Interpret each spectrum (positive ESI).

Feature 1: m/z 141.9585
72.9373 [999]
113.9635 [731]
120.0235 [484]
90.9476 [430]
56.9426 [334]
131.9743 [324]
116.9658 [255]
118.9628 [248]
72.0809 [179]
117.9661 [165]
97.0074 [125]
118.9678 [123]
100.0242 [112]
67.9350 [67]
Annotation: Reads as inorganic or metal-containing ion. Retention time: 0.7 min.

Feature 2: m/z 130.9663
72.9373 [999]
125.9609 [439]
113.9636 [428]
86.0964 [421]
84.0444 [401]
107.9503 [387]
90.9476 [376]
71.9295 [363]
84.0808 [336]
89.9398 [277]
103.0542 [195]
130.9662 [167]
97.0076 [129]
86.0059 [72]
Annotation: Reads as inorganic or metal-containing ion. Retention time: 0.6 min.

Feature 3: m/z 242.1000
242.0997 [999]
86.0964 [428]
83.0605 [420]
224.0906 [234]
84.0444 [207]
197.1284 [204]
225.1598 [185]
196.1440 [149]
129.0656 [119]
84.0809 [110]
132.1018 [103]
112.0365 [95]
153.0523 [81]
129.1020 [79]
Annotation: Likely pantothenic acid, CC(C)(CO)C(O)C(=O)NCCC(=O)O (C9H17NO5, [M+Na]+). Retention time: 0.5 min.

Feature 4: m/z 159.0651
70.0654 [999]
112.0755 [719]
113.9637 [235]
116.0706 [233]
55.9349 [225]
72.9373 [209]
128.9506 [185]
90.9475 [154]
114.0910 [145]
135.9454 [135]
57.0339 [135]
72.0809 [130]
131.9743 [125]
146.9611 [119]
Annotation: Small ions: 57.0339 C3H5O+. Retention time: 0.6 min.

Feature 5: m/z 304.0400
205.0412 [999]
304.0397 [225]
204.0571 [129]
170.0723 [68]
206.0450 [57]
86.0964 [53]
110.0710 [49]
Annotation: Reads as calcium adduct ion (CaC17H12O3+). Retention time: 0.6 min.

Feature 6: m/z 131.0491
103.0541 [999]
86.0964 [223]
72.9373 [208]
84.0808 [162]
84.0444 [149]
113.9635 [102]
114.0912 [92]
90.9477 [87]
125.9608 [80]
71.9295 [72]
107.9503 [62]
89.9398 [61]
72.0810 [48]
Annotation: Neutral losses: CO to 103.0541. Small ions: 103.0541 C8H7+, 84.0808 C5H10N+. Often a marker: 84.0808 (lysine or pipecolate immonium); isomers are possible. Retention time: 0.5 min.

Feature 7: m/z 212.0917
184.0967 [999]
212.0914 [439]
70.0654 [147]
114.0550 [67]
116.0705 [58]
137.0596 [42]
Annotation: Tentatively 1-(4-carboxybutanoyl)pyrrolidine-2-carboxylic acid, O=C(O)CCCC(=O)N1CCCC1C(=O)O or a related isomer (C10H15NO5, [M+H-H2O]+). Class: Carboxylic acids and derivatives. Retention time: 0.6 min.
Chance of each structure for C10H15NO5 [M+H-H2O]+: 1-(4-carboxybutanoyl)pyrrolidine-2-carboxylic acid, O=C(O)CCCC(=O)N1CCCC1C(=O)O: 0.39; something else: 0.61
Peak assignments: 212.0914 = C10H14NO4+ (precursor); 184.0967 = C9H14NO3+ (loss of CO); 137.0596 = C8H9O2+ (loss of C2H5NO2); 116.0705 = C5H10NO2+ (loss of C5H4O2); 114.0550 = C5H8NO2+ (loss of C5H6O2); 70.0654 = C4H8N+ (loss of C6H6O4)

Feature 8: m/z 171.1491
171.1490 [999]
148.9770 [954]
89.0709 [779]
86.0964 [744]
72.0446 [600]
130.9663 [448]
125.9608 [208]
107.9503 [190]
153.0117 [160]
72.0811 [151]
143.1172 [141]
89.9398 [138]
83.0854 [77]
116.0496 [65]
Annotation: Tentative composition C9H19N2O+. Retention time: 0.6 min.
Peak assignments: 171.1490 = C9H19N2O+ (precursor); 143.1172 = C7H15N2O+ (loss of C2H4); 89.0709 = C3H9N2O+ (loss of C6H10); 86.0964 = C5H12N+ (loss of C4H7NO); 83.0854 = C6H11+ (loss of C3H8N2O); 72.0811 = C4H10N+ (loss of C5H9NO); 72.0446 = C3H6NO+ (loss of C6H13N)

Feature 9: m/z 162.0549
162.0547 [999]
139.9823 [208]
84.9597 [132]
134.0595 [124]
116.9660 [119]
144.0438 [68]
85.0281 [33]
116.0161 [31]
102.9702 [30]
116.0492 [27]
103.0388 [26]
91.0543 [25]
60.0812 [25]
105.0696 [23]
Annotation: Tentative composition C9H8NO2+. Retention time: 0.6 min.

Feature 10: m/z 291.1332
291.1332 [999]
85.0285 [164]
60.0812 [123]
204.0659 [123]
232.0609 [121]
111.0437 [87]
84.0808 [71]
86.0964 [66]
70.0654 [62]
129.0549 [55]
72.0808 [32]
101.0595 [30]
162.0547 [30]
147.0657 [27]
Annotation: Tentative composition C15H19N2O4+. Retention time: 0.6 min.
Peak assignments: 291.1332 = C15H19N2O4+ (precursor); 232.0609 = C12H10NO4+ (loss of C3H9N); 204.0659 = C11H10NO3+ (loss of C4H9NO); 162.0547 = C9H8NO2+ (loss of C6H11NO2); 147.0657 = C6H11O4+ (loss of C9H8N2); 129.0549 = C6H9O3+ (loss of C9H10N2O); 111.0437 = C6H7O2+ (loss of C9H12N2O2); 101.0595 = C5H9O2+ (loss of C10H10N2O2); 86.0964 = C5H12N+; 85.0285 = C4H5O2+; 84.0808 = C5H10N+; 72.0808 = C4H10N+; 70.0654 = C4H8N+; 60.0812 = C3H10N+

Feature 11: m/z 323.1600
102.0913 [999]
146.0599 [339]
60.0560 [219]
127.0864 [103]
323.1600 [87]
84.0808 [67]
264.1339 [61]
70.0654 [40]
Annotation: Small ions: 127.0864 C6H11N2O+, 102.0913 C5H12NO+, 84.0808 C5H10N+. Retention time: 0.5 min.

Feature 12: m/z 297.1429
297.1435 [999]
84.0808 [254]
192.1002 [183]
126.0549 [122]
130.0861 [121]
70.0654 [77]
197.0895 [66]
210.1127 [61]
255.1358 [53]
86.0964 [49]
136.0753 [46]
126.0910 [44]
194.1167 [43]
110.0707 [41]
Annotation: Ion C14H21N2O5+, likely [M+H]+ of C14H20N2O5; structure open. A better scan would help confirm this. Retention time: 0.5 min.
Chance of each structure for C14H20N2O5 [M+H]+: CC(=O)NC(CCCCn1cc(O)c(=O)cc1C)C(=O)O (in silico): 0.05; CC(=O)NC(CCCCn1ccc(=O)c(O)c1C)C(=O)O (in silico): 0.04; CC(=O)NC(CCCCNCC(=O)c1ccco1)C(=O)O (in silico): 0.03; something else: 0.88
Peak assignments: 297.1435 = C14H21N2O5+ (precursor); 210.1127 = C11H16NO3+ (loss of C3H5NO2); 194.1167 = C11H16NO2+ (loss of C3H5NO3); 136.0753 = C8H10NO+ (loss of C6H11NO4); 130.0861 = C6H12NO2+ (loss of C8H9NO3); 126.0910 = C7H12NO+ (loss of C7H9NO4); 126.0549 = C6H8NO2+ (loss of C8H13NO3); 86.0964 = C5H12N+; 84.0808 = C5H10N+; 70.0654 = C4H8N+

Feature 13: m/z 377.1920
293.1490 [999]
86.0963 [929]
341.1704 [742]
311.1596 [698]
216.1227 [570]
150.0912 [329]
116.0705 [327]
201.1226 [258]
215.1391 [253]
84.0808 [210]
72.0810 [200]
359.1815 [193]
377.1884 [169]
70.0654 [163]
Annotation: Ion C16H29N2O8+, likely [M+H]+ of C16H28N2O8; structure open. Retention time: 0.6 min.
Chance of each structure for C16H28N2O8 [M+H]+: CC(C)C(NCC(=O)C(O)C(O)C(O)CO)C(=O)N1CCCC1C(=O)O (in silico): 0.09; CC(C)C(NCC1(O)OC(CO)C(O)C1O)C(=O)N1CCCC1C(=O)O (in silico): 0.05; something else: 0.86
Peak assignments: 377.1884 = C16H29N2O8+ (precursor); 359.1815 = C16H27N2O7+ (loss of H2O); 341.1704 = C16H25N2O6+ (loss of 2 H2O); 311.1596 = C15H23N2O5+ (loss of CH6O3); 293.1490 = C15H21N2O4+ (loss of CH8O4); 216.1227 = C10H18NO4+ (loss of C6H11NO4); 215.1391 = C10H19N2O3+ (loss of C6H10O5); 201.1226 = C9H17N2O3+ (loss of C7H12O5); 150.0912 = C9H12NO+; 116.0705 = C5H10NO2+; 86.0963 = C5H12N+; 84.0808 = C5H10N+; 72.0810 = C4H10N+; 70.0654 = C4H8N+

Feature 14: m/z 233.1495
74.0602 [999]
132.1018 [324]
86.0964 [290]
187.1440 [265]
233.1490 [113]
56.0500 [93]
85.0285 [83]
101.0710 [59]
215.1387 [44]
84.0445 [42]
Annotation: Ion C10H21N2O4+, likely [M+H]+ of C10H20N2O4; structure open. Class: Carboxylic acids and derivatives. Retention time: 0.5 min.
Chance of each structure for C10H20N2O4 [M+H]+: Threonylleucine, CC(C)CC(NC(=O)C(N)C(C)O)C(=O)O: 0.30; Thr-Ile, CCC(C)C(NC(=O)C(N)C(C)O)C(=O)O: 0.10; something else: 0.60
Peak assignments: 233.1490 = C10H21N2O4+ (precursor); 215.1387 = C10H19N2O3+ (loss of H2O); 187.1440 = C9H19N2O2+ (loss of CH2O2); 132.1018 = C6H14NO2+ (loss of C4H7NO2); 101.0710 = C4H9N2O+ (loss of C6H12O3); 86.0964 = C5H12N+ (loss of C5H9NO4); 85.0285 = C4H5O2+ (loss of C6H16N2O2); 84.0445 = C4H6NO+ (loss of C6H15NO3); 74.0602 = C3H8NO+ (loss of C7H13NO3); 56.0500 = C3H6N+ (loss of C7H15NO4)

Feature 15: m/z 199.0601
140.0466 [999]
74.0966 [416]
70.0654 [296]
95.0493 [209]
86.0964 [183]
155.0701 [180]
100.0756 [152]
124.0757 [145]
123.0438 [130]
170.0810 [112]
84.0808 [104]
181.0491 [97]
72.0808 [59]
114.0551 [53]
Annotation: Neutral losses: CO2 to 155.0701. Small ions: 155.0701 C8H11O3+, 123.0438 C7H7O2+, 95.0493 C6H7O+. Retention time: 0.6 min.

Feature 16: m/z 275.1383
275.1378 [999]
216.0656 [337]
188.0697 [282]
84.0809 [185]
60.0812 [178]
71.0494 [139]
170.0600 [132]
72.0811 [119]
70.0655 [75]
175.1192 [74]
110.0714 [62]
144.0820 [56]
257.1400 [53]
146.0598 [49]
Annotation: Tentative composition C15H19N2O3+. Retention time: 0.6 min.
Peak assignments: 275.1378 = C15H19N2O3+ (precursor); 216.0656 = C12H10NO3+ (loss of C3H9N); 188.0697 = C11H10NO2+ (loss of C4H9NO); 170.0600 = C11H8NO+ (loss of C4H11NO2); 146.0598 = C9H8NO+ (loss of C6H11NO2); 84.0809 = C5H10N+ (loss of C10H9NO3); 72.0811 = C4H10N+; 71.0494 = C4H7O+; 70.0655 = C4H8N+; 60.0812 = C3H10N+

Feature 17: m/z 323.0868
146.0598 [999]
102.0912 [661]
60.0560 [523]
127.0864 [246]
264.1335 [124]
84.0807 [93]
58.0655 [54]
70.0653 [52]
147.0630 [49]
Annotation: Tentative composition C14H15N2O7+. Another ion of the same compound would help confirm this. Retention time: 0.5 min.
Peak assignments: 146.0598 = C9H8NO+ (loss of C5H7NO6); 127.0864 = C6H11N2O+ (loss of C8H4O6); 84.0807 = C5H10N+; 70.0653 = C4H8N+; 58.0655 = C3H8N+

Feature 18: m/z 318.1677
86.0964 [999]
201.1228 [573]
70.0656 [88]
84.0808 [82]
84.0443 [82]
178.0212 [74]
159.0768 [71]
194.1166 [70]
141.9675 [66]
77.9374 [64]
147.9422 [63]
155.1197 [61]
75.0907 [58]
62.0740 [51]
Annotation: Small ions: 159.0768 C6H11N2O3+, 86.0964 C5H12N+, 84.0808 C5H10N+, 84.0443 C4H6NO+, 70.0656 C4H8N+. Often a marker: 86.0964 (leucine or isoleucine immonium); isomers are possible. Retention time: 0.7 min.

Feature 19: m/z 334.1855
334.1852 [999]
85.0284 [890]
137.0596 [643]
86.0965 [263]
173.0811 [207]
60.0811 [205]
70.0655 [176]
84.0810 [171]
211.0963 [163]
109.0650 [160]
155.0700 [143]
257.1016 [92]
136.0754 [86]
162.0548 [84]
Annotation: Likely the lipid CAR 8:1;O3 (C15H27NO7, [M+H]+). Retention time: 0.6 min.
Peak assignments: 334.1852 = C15H28NO7+ (precursor); 257.1016 = C12H17O6+ (loss of C3H11NO); 173.0811 = C8H13O4+ (loss of C7H15NO3); 162.0548 = C9H8NO2+ (loss of C6H20O5); 155.0700 = C8H11O3+ (loss of C7H17NO4); 137.0596 = C8H9O2+ (loss of C7H19NO5); 136.0754 = C8H10NO+ (loss of C7H18O6); 109.0650 = C7H9O+; 86.0965 = C5H12N+; 85.0284 = C4H5O2+; 84.0810 = C5H10N+; 70.0655 = C4H8N+; 60.0811 = C3H10N+

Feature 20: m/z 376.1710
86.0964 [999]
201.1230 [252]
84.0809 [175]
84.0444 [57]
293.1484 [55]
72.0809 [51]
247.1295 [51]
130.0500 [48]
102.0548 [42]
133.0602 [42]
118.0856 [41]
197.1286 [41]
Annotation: Tentatively Asp-Leu-Glu, CC(C)CC(NC(=O)C(N)CC(=O)O)C(=O)NC(CCC(=O)O)C(=O)O or a related isomer (C15H25N3O8, [M+H]+). Retention time: 0.7 min.
Peak assignments: 247.1295 = C10H19N2O5+ (loss of C5H7NO3); 201.1230 = C9H17N2O3+ (loss of C6H9NO5); 197.1286 = C10H17N2O2+ (loss of C5H9NO6); 133.0602 = C4H9N2O3+; 130.0500 = C5H8NO3+; 118.0856 = C5H12NO2+; 102.0548 = C4H8NO2+; 86.0964 = C5H12N+; 84.0809 = C5H10N+; 84.0444 = C4H6NO+; 72.0809 = C4H10N+

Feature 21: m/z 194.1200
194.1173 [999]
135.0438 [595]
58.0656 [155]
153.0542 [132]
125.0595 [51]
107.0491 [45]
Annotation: Ion C11H16NO2+, likely [M+H]+ of C11H15NO2; structure open. Retention time: 0.6 min.
Chance of each structure for C11H15NO2 [M+H]+: Butyl 4-aminobenzoate, CCCCOC(=O)c1ccc(N)cc1: 0.19; pentyl pyridine-4-carboxylate, CCCCCOC(=O)c1ccncc1: 0.04; something else: 0.77
Peak assignments: 194.1173 = C11H16NO2+ (precursor); 135.0438 = C8H7O2+ (loss of C3H9N); 125.0595 = C7H9O2+ (loss of C4H7N); 107.0491 = C7H7O+ (loss of C4H9NO); 58.0656 = C3H8N+ (loss of C8H8O2)

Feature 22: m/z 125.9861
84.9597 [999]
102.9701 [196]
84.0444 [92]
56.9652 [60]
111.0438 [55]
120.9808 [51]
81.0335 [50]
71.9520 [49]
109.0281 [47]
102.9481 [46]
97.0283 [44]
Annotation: Reads as calcium adduct ion (CaC3H4NO2+). Retention time: 0.6 min.

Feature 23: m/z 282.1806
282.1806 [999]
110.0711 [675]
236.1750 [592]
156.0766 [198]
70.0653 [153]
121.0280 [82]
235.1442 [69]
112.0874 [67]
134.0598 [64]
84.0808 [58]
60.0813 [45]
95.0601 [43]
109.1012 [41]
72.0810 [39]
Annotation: [M+H]+ of C14H23N3O3; probably 3-(1H-imidazol-5-yl)-2-(octanoylamino)propanoic acid, CCCCCCCC(=O)NC(Cc1cnc[nH]1)C(=O)O or a near isomer. Retention time: 0.7 min.
Chance of each structure for C14H23N3O3 [M+H]+: 3-(1H-imidazol-5-yl)-2-(octanoylamino)propanoic acid, CCCCCCCC(=O)NC(Cc1cnc[nH]1)C(=O)O: 0.21; something else: 0.79
Peak assignments: 282.1806 = C14H24N3O3+ (precursor); 236.1750 = C13H22N3O+ (loss of CH2O2); 235.1442 = C13H19N2O2+ (loss of CH5NO); 156.0766 = C6H10N3O2+ (loss of C8H14O); 134.0598 = C8H8NO+ (loss of C6H16N2O2); 121.0280 = C7H5O2+ (loss of C7H19N3O); 112.0874 = C5H10N3+ (loss of C9H14O3); 110.0711 = C5H8N3+ (loss of C9H16O3); 109.1012 = C8H13+ (loss of C6H11N3O3); 95.0601 = C5H7N2+ (loss of C9H17NO3); 84.0808 = C5H10N+ (loss of C9H14N2O3); 72.0810 = C4H10N+; 70.0653 = C4H8N+; 60.0813 = C3H10N+

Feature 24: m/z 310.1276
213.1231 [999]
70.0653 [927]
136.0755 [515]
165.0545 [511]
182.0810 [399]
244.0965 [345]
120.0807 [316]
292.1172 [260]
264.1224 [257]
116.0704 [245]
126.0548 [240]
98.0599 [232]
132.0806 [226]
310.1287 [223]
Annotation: Tentative composition C15H20NO6+. Retention time: 0.5 min.
Peak assignments: 310.1287 = C15H20NO6+ (precursor); 292.1172 = C15H18NO5+ (loss of H2O); 264.1224 = C14H18NO4+ (loss of CH2O2); 244.0965 = C14H14NO3+ (loss of CH6O3); 182.0810 = C9H12NO3+ (loss of C6H8O3); 165.0545 = C9H9O3+ (loss of C6H11NO3); 136.0755 = C8H10NO+ (loss of C7H10O5); 132.0806 = C9H10N+ (loss of C6H10O6); 126.0548 = C6H8NO2+ (loss of C9H12O4); 120.0807 = C8H10N+ (loss of C7H10O6); 116.0704 = C5H10NO2+ (loss of C10H10O4); 98.0599 = C5H8NO+; 70.0653 = C4H8N+

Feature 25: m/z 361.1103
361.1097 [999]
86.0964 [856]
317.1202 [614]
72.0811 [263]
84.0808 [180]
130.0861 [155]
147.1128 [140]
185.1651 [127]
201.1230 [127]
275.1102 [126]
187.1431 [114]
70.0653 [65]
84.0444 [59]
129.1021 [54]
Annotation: Neutral losses: CO2 to 317.1202, C3H2O3 to 275.1102. Small ions: 147.1128 C6H15N2O2+, 130.0861 C6H12NO2+, 129.1021 C6H13N2O+, 86.0964 C5H12N+, 84.0808 C5H10N+, 84.0444 C4H6NO+, 72.0811 C4H10N+, 70.0653 C4H8N+. Often a marker: 86.0964 (leucine or isoleucine immonium), 84.0808 (lysine or pipecolate immonium); isomers are possible. Retention time: 0.6 min.

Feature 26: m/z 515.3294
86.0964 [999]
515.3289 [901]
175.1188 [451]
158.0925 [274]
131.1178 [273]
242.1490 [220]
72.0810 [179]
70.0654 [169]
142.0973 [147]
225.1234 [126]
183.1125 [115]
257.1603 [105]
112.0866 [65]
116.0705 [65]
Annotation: Tentative composition C22H43N8O6+. Retention time: 0.6 min.
Peak assignments: 515.3289 = C22H43N8O6+ (precursor); 257.1603 = C11H21N4O3+; 242.1490 = C11H20N3O3+; 225.1234 = C11H17N2O3+; 183.1125 = C9H15N2O2+; 175.1188 = C6H15N4O2+; 158.0925 = C6H12N3O2+; 142.0973 = C6H12N3O+; 131.1178 = C6H15N2O+; 116.0705 = C5H10NO2+; 112.0866 = C5H10N3+; 86.0964 = C5H12N+; 72.0810 = C4H10N+; 70.0654 = C4H8N+

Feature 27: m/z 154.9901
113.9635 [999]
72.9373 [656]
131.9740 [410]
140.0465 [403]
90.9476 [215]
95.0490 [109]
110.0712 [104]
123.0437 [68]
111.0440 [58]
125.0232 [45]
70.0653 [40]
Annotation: Reads as inorganic or metal-containing ion. Retention time: 0.6 min.

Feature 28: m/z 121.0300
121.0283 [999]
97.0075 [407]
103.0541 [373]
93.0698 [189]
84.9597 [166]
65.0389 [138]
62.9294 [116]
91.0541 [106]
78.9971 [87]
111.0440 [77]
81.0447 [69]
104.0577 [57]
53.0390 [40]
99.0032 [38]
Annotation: Tentative composition C7H5O2+. Retention time: 0.7 min.

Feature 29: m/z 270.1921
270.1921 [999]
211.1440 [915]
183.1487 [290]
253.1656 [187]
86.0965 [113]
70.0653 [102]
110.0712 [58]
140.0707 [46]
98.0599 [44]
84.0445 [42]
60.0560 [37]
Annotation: Tentatively cyclo(L-Leu-Arg), CC(C)CC1NC(=O)C(CCCNC(=N)N)NC1=O or a related isomer (C12H23N5O2, [M+H]+). Class: Carboxylic acids and derivatives. Retention time: 0.7 min.
Chance of each structure for C12H23N5O2 [M+H]+: cyclo(L-Leu-Arg), CC(C)CC1NC(=O)C(CCCNC(=N)N)NC1=O: 0.36; CCC(C)C1NC(=O)C(CCCNC(=N)N)NC1=O (in silico): 0.08; something else: 0.56
Peak assignments: 270.1921 = C12H24N5O2+ (precursor); 253.1656 = C12H21N4O2+ (loss of NH3); 211.1440 = C11H19N2O2+ (loss of CH5N3); 183.1487 = C10H19N2O+ (loss of C2H5N3O); 140.0707 = C7H10NO2+ (loss of C5H14N4); 110.0712 = C5H8N3+ (loss of C7H16N2O2); 98.0599 = C5H8NO+ (loss of C7H16N4O); 86.0965 = C5H12N+ (loss of C7H12N4O2); 84.0445 = C4H6NO+ (loss of C8H18N4O); 70.0653 = C4H8N+

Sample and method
Species: Mus musculus
Mass spectrometer: Q Exactive
Study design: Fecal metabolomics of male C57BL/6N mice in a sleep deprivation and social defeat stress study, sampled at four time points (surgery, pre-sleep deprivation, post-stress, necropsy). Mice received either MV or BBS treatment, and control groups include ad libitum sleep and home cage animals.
Sample metadata: treatment: MV; method: C18 reverse phase, positive mode, Q Exactive; extract: methanol-water (1:1); latitude and longitude as deposited: 42.06 N, 87.67 W; sleep: ad libitum; strain: C57BL/6N; material: stool; time: surgery
Project: ONR Primary - Stool
